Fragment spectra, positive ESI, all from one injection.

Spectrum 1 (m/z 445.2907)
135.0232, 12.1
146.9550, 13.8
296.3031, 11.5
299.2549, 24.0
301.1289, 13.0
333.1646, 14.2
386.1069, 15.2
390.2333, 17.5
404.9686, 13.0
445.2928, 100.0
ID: Ion formula probably C25H42NaO5+. This ion alone may not settle the call. Retention time: 539 s.

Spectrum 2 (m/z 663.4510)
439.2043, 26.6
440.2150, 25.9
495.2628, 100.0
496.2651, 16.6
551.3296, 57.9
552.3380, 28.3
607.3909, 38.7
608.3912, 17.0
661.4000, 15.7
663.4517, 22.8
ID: Tentatively Tris(2,4-di-tert-butylphenyl)phosphate, CC(C)(C)c1ccc(OP(=O)(Oc2ccc(C(C)(C)C)cc2C(C)(C)C)Oc2ccc(C(C)(C)C)cc2C(C)(C)C)c(C(C)(C)C)c1 or a related isomer (C42H63O4P, [M+H]+). Retention time: 548 s.

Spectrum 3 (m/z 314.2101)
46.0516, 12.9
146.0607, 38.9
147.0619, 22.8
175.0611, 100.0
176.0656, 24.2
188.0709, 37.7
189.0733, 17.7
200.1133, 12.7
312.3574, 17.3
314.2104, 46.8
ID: C20H28NO2+; most likely C20H27NO2 as [M+H]+. No structure assigned. Retention time: 548 s.

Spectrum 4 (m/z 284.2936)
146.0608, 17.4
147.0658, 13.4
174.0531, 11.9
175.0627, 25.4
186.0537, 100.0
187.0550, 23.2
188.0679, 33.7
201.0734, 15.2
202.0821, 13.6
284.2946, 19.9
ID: Ion formula probably C18H38NO+. A better scan would help confirm this. Some main peaks are unassigned, so the spectrum may be mixed. Retention time: 558 s.

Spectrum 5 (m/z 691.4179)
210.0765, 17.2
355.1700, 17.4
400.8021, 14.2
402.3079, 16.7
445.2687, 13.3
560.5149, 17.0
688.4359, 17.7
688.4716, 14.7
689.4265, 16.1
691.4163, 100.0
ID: Ion formula C40H60NaO8+; adduct and structure open. This ion alone may not settle the call. Some main peaks are unassigned, so the spectrum may be mixed. Retention time: 559 s.

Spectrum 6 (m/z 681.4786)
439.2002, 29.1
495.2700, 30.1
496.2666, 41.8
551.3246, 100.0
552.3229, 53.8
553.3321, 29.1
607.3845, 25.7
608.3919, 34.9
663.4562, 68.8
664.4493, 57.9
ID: Ion formula probably C42H67NO4P+. What was isolated is the M+1 isotope of that ion. Retention time: 561 s.

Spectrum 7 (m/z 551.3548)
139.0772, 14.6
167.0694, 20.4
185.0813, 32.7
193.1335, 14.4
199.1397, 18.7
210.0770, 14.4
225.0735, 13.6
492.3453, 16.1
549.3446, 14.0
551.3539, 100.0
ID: Ion formula probably C29H52NaO8+. A better scan would help confirm this. Retention time: 562 s.

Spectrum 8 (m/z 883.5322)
249.0540, 6.8 <C16H9O3+>
283.0179, 7.0 <C6H13NaO9P+>
396.1526, 6.3
404.7332, 6.8
415.1692, 6.0
527.2990, 9.1
583.2413, 7.7
606.3799, 6.3
881.5937, 6.4
883.5303, 100.0 <C45H81NaO13P+ precursor>
ID: A weak lead: PI 36:3, C45H81O13P, [M+Na]+. Retention time: 568 s.

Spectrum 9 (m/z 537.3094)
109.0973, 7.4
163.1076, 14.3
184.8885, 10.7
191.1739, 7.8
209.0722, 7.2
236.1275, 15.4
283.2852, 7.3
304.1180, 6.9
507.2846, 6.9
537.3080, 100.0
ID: Ion formula probably C31H47NaO4P+. This ion alone may not settle the call. Retention time: 576 s.

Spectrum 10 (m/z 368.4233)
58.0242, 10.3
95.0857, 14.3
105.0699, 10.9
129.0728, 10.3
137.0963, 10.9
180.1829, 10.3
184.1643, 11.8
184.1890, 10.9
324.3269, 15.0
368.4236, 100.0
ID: Ion formula probably C25H54N+. A better scan would help confirm this. Retention time: 578 s.

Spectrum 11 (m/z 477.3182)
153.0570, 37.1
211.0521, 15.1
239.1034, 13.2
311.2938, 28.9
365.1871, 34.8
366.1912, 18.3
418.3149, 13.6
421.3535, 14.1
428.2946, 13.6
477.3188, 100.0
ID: No formula scored well. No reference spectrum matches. Retention time: 579 s.

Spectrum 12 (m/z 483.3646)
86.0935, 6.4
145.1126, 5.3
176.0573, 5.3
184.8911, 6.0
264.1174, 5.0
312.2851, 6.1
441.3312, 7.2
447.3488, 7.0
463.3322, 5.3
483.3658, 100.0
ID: Ion formula probably C26H52NaO6+. This ion alone may not settle the call. Retention time: 579 s.

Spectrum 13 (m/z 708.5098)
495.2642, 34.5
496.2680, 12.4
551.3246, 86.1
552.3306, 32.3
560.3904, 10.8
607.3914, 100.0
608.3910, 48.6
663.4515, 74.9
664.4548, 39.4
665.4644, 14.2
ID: Mass differences fit C2H7N to 663.4515. Ranked ion formulas (unconfirmed): C37H76NO7P2+ 0.16. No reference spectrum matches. Retention time: 584 s.

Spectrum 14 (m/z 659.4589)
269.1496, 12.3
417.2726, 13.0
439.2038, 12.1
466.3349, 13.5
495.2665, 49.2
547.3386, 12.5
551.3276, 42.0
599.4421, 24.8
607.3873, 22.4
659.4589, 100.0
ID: Ion formula probably C36H64N2NaO7+. A better scan would help confirm this. Retention time: 585 s.

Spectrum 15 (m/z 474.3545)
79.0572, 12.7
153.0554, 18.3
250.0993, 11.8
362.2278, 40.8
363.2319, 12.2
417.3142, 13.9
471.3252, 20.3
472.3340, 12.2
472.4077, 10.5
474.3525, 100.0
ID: Ion formula probably C29H48NO4+. A better scan would help confirm this. Retention time: 585 s.

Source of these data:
Source: Pseudomonas aeruginosa
Acquired on: maXis
Preparation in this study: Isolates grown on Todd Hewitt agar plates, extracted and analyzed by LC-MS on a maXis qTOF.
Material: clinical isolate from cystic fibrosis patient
Medium: Todd Hewitt agar
Data set: CF Strains Todd Hewitt Agar
